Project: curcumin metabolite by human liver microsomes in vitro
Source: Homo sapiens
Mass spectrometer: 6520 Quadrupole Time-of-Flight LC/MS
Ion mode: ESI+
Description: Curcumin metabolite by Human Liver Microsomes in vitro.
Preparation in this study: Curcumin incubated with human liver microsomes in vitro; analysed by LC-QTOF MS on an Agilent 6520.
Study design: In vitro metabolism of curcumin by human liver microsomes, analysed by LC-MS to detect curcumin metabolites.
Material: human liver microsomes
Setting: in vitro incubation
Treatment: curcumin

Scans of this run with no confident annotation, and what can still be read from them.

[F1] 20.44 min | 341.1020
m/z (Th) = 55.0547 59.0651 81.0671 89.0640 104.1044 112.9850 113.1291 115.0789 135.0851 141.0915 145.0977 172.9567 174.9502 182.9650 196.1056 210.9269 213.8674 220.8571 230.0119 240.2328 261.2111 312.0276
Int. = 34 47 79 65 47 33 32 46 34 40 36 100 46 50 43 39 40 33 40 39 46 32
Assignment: By mass alone: 141.0915 C8H13O2+, 55.0547 C4H7+.

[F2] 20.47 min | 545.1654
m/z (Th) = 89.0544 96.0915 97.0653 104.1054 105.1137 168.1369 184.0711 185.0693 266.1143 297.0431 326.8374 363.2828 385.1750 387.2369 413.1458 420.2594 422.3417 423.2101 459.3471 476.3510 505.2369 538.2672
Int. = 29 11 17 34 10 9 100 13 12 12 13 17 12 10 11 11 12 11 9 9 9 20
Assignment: By mass alone: 105.1137 C3H13N4+, 97.0653 C6H9O+.

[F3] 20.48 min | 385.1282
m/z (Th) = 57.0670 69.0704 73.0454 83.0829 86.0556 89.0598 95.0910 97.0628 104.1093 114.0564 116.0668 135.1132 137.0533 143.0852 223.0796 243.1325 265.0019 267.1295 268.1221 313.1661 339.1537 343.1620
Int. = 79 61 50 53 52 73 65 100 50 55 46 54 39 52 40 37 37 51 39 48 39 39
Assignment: Best ion formula, uncertain: C21H21O7+. Much of the strong signal is not assigned to this ion.

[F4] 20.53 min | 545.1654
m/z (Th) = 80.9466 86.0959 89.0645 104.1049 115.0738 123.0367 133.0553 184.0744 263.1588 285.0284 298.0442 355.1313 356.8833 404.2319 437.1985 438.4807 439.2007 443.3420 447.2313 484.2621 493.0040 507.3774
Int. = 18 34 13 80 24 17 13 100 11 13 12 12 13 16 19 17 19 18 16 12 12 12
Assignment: Candidate ion formulas, none certain: C24H34KN4O4S2+ 0.63. The first would be C24H34N4O4S2 as [M+K]+. Under C24H34KN4O4S2+: assigned ions: 439.2007 C23H32KN2O4+, 263.1588 C12H27N2S2+, 86.0959 C5H12N+, 80.9466 HOS2+.

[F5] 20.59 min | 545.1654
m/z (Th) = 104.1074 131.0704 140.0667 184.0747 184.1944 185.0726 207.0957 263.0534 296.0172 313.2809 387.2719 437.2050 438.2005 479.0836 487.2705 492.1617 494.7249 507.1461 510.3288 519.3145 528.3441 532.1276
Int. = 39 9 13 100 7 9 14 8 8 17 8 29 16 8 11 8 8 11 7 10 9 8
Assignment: Candidate ion formulas, none certain: C24H34KN4O4S2+ 0.66. The first would be C24H34N4O4S2 as [M+K]+. Under C24H34KN4O4S2+: main product ions: 507.1461 C21H32KN4O4S2+, 437.2050 C21H33N4O2S2+, 207.0957 C11H15N2S+, 131.0704 C6H11O3+, 104.1074 C5H14NO+.

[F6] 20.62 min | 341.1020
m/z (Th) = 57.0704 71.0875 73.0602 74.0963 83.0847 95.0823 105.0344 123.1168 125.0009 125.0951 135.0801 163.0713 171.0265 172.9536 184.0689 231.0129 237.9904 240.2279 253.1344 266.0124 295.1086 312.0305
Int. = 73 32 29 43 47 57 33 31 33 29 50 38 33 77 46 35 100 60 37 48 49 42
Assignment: By mass alone: 123.1168 C9H15+, 83.0847 C6H11+, 74.0963 C4H12N+, 57.0704 C4H9+.

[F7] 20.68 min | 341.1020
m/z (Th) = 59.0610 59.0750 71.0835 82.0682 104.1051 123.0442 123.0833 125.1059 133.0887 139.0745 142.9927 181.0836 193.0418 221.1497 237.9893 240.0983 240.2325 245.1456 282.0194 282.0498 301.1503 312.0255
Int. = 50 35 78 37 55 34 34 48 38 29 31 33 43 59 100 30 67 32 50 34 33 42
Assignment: By mass alone: 123.0442 C7H7O2+, 59.0610 C2H7N2+.

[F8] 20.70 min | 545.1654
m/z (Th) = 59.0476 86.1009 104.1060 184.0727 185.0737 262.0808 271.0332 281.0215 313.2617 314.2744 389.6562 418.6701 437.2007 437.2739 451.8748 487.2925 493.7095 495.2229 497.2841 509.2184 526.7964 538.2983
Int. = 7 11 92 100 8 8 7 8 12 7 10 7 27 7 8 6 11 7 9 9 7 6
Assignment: Candidate ion formulas, none certain: C24H34KN4O4S2+ 0.70. The first would be C24H34N4O4S2 as [M+K]+. Under C24H34KN4O4S2+: peaks explained: 313.2617 C21H33N2+, 184.0727 C7H15KNO2+, 104.1060 C5H14NO+.

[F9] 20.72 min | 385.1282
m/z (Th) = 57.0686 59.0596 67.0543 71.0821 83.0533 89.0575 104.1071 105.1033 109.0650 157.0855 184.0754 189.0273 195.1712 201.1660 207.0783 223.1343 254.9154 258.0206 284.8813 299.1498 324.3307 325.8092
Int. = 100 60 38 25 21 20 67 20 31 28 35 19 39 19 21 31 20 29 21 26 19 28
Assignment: By mass alone: 109.0650 C7H9O+, 104.1071 C5H14NO+, 67.0543 C5H7+, 59.0596 C2H7N2+.

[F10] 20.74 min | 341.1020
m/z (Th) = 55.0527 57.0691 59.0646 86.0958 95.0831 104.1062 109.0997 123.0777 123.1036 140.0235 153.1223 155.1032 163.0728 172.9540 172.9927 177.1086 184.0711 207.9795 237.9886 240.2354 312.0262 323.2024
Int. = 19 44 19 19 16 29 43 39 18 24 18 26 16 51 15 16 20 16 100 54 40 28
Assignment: By mass alone: 104.1062 C5H14NO+, 86.0958 C5H12N+, 57.0691 C4H9+.

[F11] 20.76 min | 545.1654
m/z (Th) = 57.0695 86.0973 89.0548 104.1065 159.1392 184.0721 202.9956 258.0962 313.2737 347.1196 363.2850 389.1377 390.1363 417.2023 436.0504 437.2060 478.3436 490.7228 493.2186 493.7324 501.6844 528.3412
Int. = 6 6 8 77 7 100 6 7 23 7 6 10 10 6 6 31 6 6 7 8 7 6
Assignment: By mass alone: 104.1065 C5H14NO+, 57.0695 C4H9+.

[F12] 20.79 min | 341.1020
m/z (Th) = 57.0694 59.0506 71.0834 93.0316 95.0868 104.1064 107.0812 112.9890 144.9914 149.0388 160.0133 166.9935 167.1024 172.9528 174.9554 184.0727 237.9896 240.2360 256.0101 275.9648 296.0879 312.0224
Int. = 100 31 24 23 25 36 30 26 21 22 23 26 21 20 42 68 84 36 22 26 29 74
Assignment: By mass alone: 107.0812 C3H11N2O2+, 104.1064 C5H14NO+, 57.0694 C4H9+.

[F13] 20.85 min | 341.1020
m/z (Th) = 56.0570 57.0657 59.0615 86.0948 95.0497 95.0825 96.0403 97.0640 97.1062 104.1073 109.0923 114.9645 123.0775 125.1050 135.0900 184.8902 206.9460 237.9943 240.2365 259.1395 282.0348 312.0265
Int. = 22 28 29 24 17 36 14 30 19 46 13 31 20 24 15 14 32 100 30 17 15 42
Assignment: By mass alone: 104.1073 C5H14NO+, 95.0497 C6H7O+.

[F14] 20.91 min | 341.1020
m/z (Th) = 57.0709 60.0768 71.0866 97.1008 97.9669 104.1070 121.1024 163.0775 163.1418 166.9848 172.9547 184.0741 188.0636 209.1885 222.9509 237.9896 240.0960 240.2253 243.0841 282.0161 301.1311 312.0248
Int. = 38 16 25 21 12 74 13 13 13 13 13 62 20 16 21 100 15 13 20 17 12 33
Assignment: By mass alone: 104.1070 C5H14NO+, 97.1008 C7H13+.

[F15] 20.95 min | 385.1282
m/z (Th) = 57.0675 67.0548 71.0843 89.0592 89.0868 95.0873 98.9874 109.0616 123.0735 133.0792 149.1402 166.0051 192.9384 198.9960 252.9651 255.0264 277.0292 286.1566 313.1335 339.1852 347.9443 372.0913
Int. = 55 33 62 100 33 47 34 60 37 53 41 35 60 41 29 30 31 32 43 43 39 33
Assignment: By mass alone: 149.1402 C5H17N4O+, 89.0592 C4H9O2+, 67.0548 C5H7+.

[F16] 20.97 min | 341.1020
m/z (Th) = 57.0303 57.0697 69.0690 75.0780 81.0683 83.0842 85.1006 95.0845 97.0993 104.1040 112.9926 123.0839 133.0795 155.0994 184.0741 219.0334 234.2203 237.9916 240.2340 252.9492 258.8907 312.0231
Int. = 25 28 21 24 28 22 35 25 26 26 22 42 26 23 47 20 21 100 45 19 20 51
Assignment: By mass alone: 95.0845 C7H11+, 85.1006 C6H13+, 69.0690 C5H9+, 57.0697 C4H9+.

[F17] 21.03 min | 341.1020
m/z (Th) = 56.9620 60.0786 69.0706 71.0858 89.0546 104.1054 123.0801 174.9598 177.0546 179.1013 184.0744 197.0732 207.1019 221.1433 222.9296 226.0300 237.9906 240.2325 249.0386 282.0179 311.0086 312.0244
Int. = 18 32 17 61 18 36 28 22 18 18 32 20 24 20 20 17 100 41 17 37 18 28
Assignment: By mass alone: 71.0858 C5H11+, 69.0706 C5H9+.

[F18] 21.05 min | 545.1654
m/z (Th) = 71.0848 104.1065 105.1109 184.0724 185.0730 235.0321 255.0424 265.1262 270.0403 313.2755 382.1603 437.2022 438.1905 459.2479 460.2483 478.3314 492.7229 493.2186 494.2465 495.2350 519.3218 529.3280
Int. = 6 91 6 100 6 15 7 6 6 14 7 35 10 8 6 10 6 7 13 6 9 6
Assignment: By mass alone: 104.1065 C5H14NO+, 71.0848 C5H11+.

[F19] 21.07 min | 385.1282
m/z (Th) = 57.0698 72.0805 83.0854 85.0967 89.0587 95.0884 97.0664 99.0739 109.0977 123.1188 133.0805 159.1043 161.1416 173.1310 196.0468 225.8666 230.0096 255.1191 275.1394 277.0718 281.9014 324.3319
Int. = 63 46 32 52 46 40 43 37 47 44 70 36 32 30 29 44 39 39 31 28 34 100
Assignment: By mass alone: 89.0587 C4H9O2+, 83.0854 C6H11+, 72.0805 C4H10N+, 57.0698 C4H9+.

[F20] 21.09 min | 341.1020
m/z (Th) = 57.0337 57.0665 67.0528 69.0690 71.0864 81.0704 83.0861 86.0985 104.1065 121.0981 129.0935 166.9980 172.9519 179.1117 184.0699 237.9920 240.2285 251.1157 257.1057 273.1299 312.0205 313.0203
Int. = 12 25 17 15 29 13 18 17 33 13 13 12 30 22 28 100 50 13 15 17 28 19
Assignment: Best ion formula, uncertain: C19H17O6+. This scan alone may not settle the call. Much of the strong signal is not assigned to this ion.

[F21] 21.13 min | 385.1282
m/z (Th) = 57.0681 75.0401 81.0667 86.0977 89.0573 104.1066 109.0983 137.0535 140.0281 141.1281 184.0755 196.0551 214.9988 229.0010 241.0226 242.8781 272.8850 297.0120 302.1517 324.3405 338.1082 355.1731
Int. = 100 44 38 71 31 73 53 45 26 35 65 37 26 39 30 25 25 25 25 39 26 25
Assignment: By mass alone: 104.1066 C5H14NO+.

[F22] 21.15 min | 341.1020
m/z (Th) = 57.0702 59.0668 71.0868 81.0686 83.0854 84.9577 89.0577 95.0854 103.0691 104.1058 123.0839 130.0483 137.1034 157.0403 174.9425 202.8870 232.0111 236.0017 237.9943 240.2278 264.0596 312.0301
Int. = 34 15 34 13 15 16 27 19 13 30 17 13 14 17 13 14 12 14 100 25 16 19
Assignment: Best ion formula, uncertain: C19H17O6+. This scan alone may not settle the call. Much of the strong signal is not assigned to this ion.
